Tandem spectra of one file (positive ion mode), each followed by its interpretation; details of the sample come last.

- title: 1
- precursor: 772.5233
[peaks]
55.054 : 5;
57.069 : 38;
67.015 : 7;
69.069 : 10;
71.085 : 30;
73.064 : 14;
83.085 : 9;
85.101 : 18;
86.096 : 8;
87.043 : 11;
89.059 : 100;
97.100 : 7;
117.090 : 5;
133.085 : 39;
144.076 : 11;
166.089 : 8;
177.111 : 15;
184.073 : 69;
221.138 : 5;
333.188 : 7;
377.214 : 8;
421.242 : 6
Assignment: A weak lead: PE O-38:6, C43H76NO7P, [M+Na]+. This ion alone may not settle the call. Confidence 0.70. RT 14.9 min.
Fragment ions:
55.054 C4H7+
57.069 C4H9+
67.015 C2H4NaO+
69.069 C5H9+
71.085 C5H11+
73.064 C4H9O+
83.085 C6H11+
85.101 C6H13+
86.096 C5H12N+
87.043 C4H7O2+
97.100 C7H13+
117.090 C6H13O2+

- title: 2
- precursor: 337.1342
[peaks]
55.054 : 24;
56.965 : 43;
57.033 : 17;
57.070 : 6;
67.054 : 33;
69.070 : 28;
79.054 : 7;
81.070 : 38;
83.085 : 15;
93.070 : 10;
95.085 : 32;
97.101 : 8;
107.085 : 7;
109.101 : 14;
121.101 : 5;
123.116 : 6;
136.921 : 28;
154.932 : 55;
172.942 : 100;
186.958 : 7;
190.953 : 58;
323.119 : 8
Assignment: Fragments with one fitting formula: 123.116 C9H15+, 121.101 C9H13+, 109.101 C8H13+, 107.085 C8H11+, 97.101 C7H13+, 95.085 C7H11+, 93.070 C7H9+, 83.085 C6H11+, 81.070 C6H9+, 79.054 C6H7+, 69.070 C5H9+, 67.054 C5H7+, 57.070 C4H9+, 57.033 C3H5O+, 55.054 C4H7+. RT 14.9 min.

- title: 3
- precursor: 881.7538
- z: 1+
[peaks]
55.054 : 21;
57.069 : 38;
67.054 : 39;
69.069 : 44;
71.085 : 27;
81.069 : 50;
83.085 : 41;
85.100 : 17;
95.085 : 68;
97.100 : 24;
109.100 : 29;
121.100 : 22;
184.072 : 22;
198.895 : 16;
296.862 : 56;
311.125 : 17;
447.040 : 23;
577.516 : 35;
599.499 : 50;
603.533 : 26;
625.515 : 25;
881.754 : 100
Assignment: Fragments with one fitting formula: 121.100 C9H13+, 109.100 C8H13+, 97.100 C7H13+, 95.085 C7H11+, 85.100 C6H13+, 83.085 C6H11+, 81.069 C6H9+, 71.085 C5H11+, 69.069 C5H9+, 67.054 C5H7+, 57.069 C4H9+, 55.054 C4H7+. RT 14.9 min.

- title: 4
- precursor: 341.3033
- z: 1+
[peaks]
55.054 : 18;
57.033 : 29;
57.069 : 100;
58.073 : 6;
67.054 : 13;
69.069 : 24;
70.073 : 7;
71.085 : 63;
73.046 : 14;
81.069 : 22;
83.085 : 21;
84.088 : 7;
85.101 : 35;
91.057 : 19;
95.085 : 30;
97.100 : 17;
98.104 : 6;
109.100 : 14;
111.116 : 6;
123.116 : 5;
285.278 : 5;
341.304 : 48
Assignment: Likely the lipid MG 18:0 (C21H42O4, [M+H-H2O]+). Confidence 0.80. RT 14.9 min.
Fragment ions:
55.054 C4H7+
57.033 C3H5O+
57.069 C4H9+
67.054 C5H7+
69.069 C5H9+
71.085 C5H11+
81.069 C6H9+
83.085 C6H11+
85.101 C6H13+
95.085 C7H11+
97.100 C7H13+
109.100 C8H13+
111.116 C8H15+
123.116 C9H15+
341.304 C21H41O3+ (precursor)

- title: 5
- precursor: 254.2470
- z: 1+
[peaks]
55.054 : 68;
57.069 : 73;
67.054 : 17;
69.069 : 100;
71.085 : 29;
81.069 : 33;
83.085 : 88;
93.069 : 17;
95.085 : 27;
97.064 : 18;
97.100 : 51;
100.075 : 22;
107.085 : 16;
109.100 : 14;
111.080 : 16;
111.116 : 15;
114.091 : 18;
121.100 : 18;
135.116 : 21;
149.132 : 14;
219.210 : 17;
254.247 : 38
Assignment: A weak lead: FA 16:1 amide, C16H31NO, [M+H]+. Confidence 0.66. RT 15.0 min.
Fragment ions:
55.054 C4H7+
57.069 C4H9+
67.054 C5H7+
69.069 C5H9+
71.085 C5H11+
81.069 C6H9+
83.085 C6H11+
93.069 C7H9+
95.085 C7H11+
97.064 C6H9O+
97.100 C7H13+
100.075 C5H10NO+
107.085 C8H11+
109.100 C8H13+
111.080 C7H11O+
111.116 C8H15+
114.091 C6H12NO+
121.100 C9H13+
135.116 C10H15+
219.210 C16H27+ loss of H2O + NH3
254.247 C16H32NO+ (precursor)

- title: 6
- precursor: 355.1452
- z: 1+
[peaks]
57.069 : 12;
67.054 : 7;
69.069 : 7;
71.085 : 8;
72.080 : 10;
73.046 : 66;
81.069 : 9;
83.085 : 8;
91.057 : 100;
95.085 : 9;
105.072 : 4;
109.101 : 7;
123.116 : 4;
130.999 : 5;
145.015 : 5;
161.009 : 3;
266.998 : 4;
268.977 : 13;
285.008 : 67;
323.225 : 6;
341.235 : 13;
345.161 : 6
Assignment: Reads as siloxane background ion. Confidence 0.95. RT 15.0 min.

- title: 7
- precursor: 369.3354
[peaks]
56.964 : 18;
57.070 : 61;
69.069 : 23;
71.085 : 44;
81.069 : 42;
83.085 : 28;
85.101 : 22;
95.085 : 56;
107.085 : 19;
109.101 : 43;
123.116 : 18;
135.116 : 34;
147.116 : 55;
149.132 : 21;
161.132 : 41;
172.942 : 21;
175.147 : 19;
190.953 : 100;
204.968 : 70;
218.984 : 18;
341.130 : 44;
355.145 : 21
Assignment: Ion formula C23H45O3+; adduct and structure open. This scan alone may not settle the call. Confidence 0.95. RT 15.0 min.
Fragment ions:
57.070 C4H9+
69.069 C5H9+
71.085 C5H11+
81.069 C6H9+
83.085 C6H11+
85.101 C6H13+
95.085 C7H11+
107.085 C8H11+
109.101 C8H13+
123.116 C9H15+
135.116 C10H15+
147.116 C11H15+
149.132 C11H17+
161.132 C12H17+
175.147 C13H19+

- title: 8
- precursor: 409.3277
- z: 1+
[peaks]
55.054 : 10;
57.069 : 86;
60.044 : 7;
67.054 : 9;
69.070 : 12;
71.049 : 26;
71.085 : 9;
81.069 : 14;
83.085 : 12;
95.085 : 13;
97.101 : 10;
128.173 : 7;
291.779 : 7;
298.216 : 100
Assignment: Fragments with one fitting formula: 97.101 C7H13+, 95.085 C7H11+, 83.085 C6H11+, 81.069 C6H9+, 71.085 C5H11+, 71.049 C4H7O+, 69.070 C5H9+, 67.054 C5H7+, 60.044 C2H6NO+, 57.069 C4H9+, 55.054 C4H7+. RT 15.0 min.

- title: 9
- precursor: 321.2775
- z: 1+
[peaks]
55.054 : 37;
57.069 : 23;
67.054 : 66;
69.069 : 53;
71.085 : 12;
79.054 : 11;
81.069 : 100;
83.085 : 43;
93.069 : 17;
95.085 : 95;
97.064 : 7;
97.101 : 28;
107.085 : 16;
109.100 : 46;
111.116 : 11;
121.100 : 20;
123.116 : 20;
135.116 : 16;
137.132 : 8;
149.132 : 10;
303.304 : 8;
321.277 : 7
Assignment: A weak lead: FA 20:2;O methyl ester, C21H38O3, [M+H-H2O]+. Confidence 0.84. RT 15.0 min.
Fragment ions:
55.054 C4H7+
57.069 C4H9+
67.054 C5H7+
69.069 C5H9+
71.085 C5H11+
79.054 C6H7+
81.069 C6H9+
83.085 C6H11+
93.069 C7H9+
95.085 C7H11+
97.064 C6H9O+
97.101 C7H13+
107.085 C8H11+
109.100 C8H13+
111.116 C8H15+
121.100 C9H13+
123.116 C9H15+
135.116 C10H15+
137.132 C10H17+
149.132 C11H17+
321.277 C21H37O2+ (precursor)

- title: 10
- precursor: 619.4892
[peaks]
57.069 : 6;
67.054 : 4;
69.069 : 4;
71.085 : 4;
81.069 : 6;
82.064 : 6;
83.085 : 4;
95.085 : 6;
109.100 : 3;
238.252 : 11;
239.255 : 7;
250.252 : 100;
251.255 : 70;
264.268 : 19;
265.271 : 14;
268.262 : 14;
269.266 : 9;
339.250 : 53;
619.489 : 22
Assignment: Ion formula probably C36H68NaO6+. This scan alone may not settle the call. Some main peaks are unassigned, so the spectrum may be mixed. RT 15.1 min.

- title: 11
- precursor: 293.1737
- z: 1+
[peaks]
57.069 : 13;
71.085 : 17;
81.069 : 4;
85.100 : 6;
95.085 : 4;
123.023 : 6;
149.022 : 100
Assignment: [M+H]+ of C17H24O4; a weak lead is 2-nonoxycarbonylbenzoic acid, CCCCCCCCCOC(=O)c1ccccc1C(=O)O or something close to it. Class: Benzene and substituted derivatives. Confidence 0.52. RT 15.1 min.
Fragment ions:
57.069 C4H9+
71.085 C5H11+
85.100 C6H13+
95.085 C7H11+
149.022 C8H5O3+
Ranked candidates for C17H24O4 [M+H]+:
monoisononyl phthalate, CC(C)CCCCCCOC(=O)c1ccccc1C(=O)O (18%)
2-nonoxycarbonylbenzoic acid, CCCCCCCCCOC(=O)c1ccccc1C(=O)O (17%)
other (65%)

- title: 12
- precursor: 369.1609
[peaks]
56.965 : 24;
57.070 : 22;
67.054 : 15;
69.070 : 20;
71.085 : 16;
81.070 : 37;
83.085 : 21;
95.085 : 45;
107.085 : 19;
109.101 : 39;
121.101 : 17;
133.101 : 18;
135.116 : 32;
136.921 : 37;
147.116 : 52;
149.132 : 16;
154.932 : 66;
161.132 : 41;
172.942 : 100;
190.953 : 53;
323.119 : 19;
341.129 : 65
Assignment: Precursor loses C2H4 to 341.129, C2H6O to 323.119. Fragments with one fitting formula: 161.132 C12H17+, 149.132 C11H17+, 147.116 C11H15+, 135.116 C10H15+, 133.101 C10H13+, 121.101 C9H13+, 109.101 C8H13+, 107.085 C8H11+, 95.085 C7H11+, 83.085 C6H11+, 81.070 C6H9+, 71.085 C5H11+, 69.070 C5H9+, 67.054 C5H7+, 57.070 C4H9+. RT 15.1 min.

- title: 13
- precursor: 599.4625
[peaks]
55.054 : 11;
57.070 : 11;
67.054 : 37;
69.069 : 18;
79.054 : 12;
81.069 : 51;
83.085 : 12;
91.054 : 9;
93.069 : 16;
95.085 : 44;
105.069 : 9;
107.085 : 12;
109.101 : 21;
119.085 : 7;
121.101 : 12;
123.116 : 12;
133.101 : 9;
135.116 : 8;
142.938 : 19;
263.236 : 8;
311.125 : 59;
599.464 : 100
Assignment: Ion formula probably C36H64NaO5+. This scan alone may not settle the call. Confidence 0.79. RT 15.1 min.
Fragment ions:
55.054 C4H7+
57.070 C4H9+
67.054 C5H7+
69.069 C5H9+
79.054 C6H7+
81.069 C6H9+
83.085 C6H11+
91.054 C7H7+
93.069 C7H9+
95.085 C7H11+
105.069 C8H9+
107.085 C8H11+
109.101 C8H13+
119.085 C9H11+
121.101 C9H13+
123.116 C9H15+
133.101 C10H13+
135.116 C10H15+
263.236 C18H31O+
599.464 C36H64NaO5+ (precursor)

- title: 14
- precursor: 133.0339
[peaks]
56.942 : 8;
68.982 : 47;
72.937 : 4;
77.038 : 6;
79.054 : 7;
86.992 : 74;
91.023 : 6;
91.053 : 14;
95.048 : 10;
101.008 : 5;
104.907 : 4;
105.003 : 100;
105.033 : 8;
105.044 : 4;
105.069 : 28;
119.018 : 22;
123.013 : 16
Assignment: Probably not a sample metabolite as such: magnesium adduct ion, MgC3H9O4+. Confidence 0.97. RT 15.1 min.

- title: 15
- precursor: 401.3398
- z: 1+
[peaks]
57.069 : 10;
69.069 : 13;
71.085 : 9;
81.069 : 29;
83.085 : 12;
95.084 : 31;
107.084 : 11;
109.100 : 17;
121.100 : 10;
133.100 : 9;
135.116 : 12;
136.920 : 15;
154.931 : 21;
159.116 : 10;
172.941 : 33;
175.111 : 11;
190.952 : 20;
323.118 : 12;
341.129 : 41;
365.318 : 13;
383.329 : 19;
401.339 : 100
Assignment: Ion formula C27H45O2+; adduct and structure open. Confidence 1.00. RT 15.1 min.
Fragment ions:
57.069 C4H9+
69.069 C5H9+
71.085 C5H11+
81.069 C6H9+
83.085 C6H11+
95.084 C7H11+
107.084 C8H11+
109.100 C8H13+
121.100 C9H13+
133.100 C10H13+
135.116 C10H15+
159.116 C12H15+
175.111 C12H15O+
365.318 C27H41+ loss of 2 H2O
383.329 C27H43O+ loss of H2O
401.339 C27H45O2+ (precursor)
Ranked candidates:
alfacalcidol, C=C1C(=CC=C2CCCC3(C)C2CCC3C(C)CCCC(C)C)CC(O)CC1O as [M+H]+ (25%)
7alpha,25-dihydroxycholesterol, CC(CCCC(C)(C)O)C1CCC2C3C(O)C=C4CC(O)CCC4(C)C3CCC12C as [M+H-H2O]+ (6%)
7-Oxocholesterol, CC(C)CCCC(C)C1CCC2C3C(=O)C=C4CC(O)CCC4(C)C3CCC12C as [M+H]+ (6%)
other (63%)

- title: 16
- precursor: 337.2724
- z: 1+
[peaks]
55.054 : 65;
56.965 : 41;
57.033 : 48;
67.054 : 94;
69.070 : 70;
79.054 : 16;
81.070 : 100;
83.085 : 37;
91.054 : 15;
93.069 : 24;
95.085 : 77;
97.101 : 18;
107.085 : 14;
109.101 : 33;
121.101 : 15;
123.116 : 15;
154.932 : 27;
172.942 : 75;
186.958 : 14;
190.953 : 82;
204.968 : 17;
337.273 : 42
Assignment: A weak lead: MG 18:2, C21H38O4, [M+H-H2O]+. Confidence 0.68. RT 15.1 min.
Fragment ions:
55.054 C4H7+
57.033 C3H5O+
67.054 C5H7+
69.070 C5H9+
79.054 C6H7+
81.070 C6H9+
83.085 C6H11+
91.054 C7H7+
93.069 C7H9+
95.085 C7H11+
97.101 C7H13+
107.085 C8H11+
109.101 C8H13+
121.101 C9H13+
123.116 C9H15+
337.273 C21H37O3+ (precursor)

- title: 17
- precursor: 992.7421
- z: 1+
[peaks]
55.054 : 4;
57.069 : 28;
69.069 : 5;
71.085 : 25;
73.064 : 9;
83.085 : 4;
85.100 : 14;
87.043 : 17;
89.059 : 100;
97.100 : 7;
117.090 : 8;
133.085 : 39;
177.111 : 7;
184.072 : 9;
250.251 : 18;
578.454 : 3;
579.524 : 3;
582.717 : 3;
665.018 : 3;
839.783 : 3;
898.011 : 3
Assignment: [M+NH4]+ of C50H102O17; a weak lead is CCCCCCCCCCCCCCCCCCOCCOCCOCCOCCOCCOCCOCCOCCOCCOCCOCCOCCOCCOCCOCCOCCO or something close to it. Confidence 0.52. RT 15.2 min.
Fragment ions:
57.069 C4H9+
69.069 C5H9+
71.085 C5H11+
73.064 C4H9O+
83.085 C6H11+
85.100 C6H13+
87.043 C4H7O2+
89.059 C4H9O2+
97.100 C7H13+
117.090 C6H13O2+
133.085 C6H13O3+
177.111 C8H17O4+
250.251 C17H32N+
Ranked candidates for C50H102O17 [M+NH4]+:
CCCCCCCCCCCCCCCCCCOCCOCCOCCOCCOCCOCCOCCOCCOCCOCCOCCOCCOCCOCCOCCOCCO (40%)
CC(C)CCCCCCCCCCCCCCCOCCOCCOCCOCCOCCOCCOCCOCCOCCOCCOCCOCCOCCOCCOCCOCCO (7%)
other (53%)

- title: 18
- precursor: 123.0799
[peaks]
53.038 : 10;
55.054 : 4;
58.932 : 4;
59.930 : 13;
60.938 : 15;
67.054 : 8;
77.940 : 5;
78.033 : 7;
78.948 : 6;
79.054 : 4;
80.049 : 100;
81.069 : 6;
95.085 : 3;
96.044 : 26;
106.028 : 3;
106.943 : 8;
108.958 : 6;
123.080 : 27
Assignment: Ion formula probably C8H11O+. This scan alone may not settle the call. RT 15.2 min.

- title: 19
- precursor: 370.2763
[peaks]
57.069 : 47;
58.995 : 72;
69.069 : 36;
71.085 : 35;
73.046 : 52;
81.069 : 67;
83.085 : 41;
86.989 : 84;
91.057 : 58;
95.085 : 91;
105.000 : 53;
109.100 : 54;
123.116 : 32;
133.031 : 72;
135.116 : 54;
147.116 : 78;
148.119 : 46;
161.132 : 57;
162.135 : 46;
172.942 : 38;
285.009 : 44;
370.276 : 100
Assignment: Fragments with one fitting formula: 161.132 C12H17+, 147.116 C11H15+, 135.116 C10H15+, 123.116 C9H15+, 109.100 C8H13+, 95.085 C7H11+, 83.085 C6H11+, 81.069 C6H9+, 71.085 C5H11+, 69.069 C5H9+, 57.069 C4H9+. Formula candidates: C21H40NO2S+ (77% of fragment height). RT 15.2 min.

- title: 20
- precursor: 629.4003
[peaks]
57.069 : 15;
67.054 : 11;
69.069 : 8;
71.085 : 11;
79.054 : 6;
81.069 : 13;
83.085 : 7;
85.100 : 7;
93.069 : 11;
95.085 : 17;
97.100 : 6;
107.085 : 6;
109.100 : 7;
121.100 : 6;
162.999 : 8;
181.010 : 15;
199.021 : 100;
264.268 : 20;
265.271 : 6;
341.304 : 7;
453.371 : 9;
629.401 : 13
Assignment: Ion C35H58NaO8+, likely [M+Na]+ of C35H58O8; structure open. Confidence 0.87. RT 15.2 min.
Fragment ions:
57.069 C4H9+
67.054 C5H7+
69.069 C5H9+
71.085 C5H11+
79.054 C6H7+
81.069 C6H9+
83.085 C6H11+
85.100 C6H13+
93.069 C7H9+
95.085 C7H11+
97.100 C7H13+
107.085 C8H11+
109.100 C8H13+
121.100 C9H13+
162.999 C6H4NaO4+
181.010 C6H6NaO5+
199.021 C6H8NaO6+
453.371 C31H49O2+
629.401 C35H58NaO8+ (precursor)

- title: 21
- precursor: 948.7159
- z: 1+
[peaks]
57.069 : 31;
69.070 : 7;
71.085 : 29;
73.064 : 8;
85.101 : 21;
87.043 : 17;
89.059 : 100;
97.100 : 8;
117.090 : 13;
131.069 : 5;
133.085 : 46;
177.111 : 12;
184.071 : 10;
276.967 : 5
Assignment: Ion C48H102NO16+, likely [M+NH4]+ of C48H98O16; structure open. Class: Organooxygen compounds. Confidence 0.79. RT 15.2 min.
Fragment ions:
57.069 C4H9+
69.070 C5H9+
71.085 C5H11+
73.064 C4H9O+
85.101 C6H13+
87.043 C4H7O2+
89.059 C4H9O2+
97.100 C7H13+
117.090 C6H13O2+
131.069 C6H11O3+
133.085 C6H13O3+
177.111 C8H17O4+
Ranked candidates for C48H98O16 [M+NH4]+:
CCCCCCCCCCCCCCCCCCOCCOCCOCCOCCOCCOCCOCCOCCOCCOCCOCCOCCOCCOCCOCCO (48%)
other (52%)

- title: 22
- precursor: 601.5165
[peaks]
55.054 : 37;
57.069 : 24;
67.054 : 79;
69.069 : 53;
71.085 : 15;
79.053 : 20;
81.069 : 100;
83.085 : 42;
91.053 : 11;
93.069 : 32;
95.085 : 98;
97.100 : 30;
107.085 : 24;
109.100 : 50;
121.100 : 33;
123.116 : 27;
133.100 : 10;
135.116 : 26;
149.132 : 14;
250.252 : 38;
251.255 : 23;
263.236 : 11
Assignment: Ion C39H69O4+, likely [M+H-H2O]+ of C39H70O5; structure open. Class: Glycerolipids. Confidence 0.90. RT 15.2 min.
Fragment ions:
55.054 C4H7+
57.069 C4H9+
67.054 C5H7+
69.069 C5H9+
71.085 C5H11+
79.053 C6H7+
81.069 C6H9+
83.085 C6H11+
91.053 C7H7+
93.069 C7H9+
95.085 C7H11+
97.100 C7H13+
107.085 C8H11+
109.100 C8H13+
121.100 C9H13+
123.116 C9H15+
133.100 C10H13+
135.116 C10H15+
149.132 C11H17+
263.236 C18H31O+

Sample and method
Source: Homo sapiens
Instrument: Orbitrap Fusion Lumos
Study design: Reference plasma materials (RM 8231 Frozen Human Plasma Suite and SRM 1950) were analysed by LC-MS metabolomics for quality assurance. The suite has several plasma materials measured in replicate, with experimental blanks.
Preparation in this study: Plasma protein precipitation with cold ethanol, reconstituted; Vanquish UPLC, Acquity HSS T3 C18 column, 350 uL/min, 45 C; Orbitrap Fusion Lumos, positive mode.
Run details: method: C18 HSS T3, positive mode; material: plasma (NIST RM 8231 suite); extract: cold ethanol protein precipitation; group: suite 1 material C
Study: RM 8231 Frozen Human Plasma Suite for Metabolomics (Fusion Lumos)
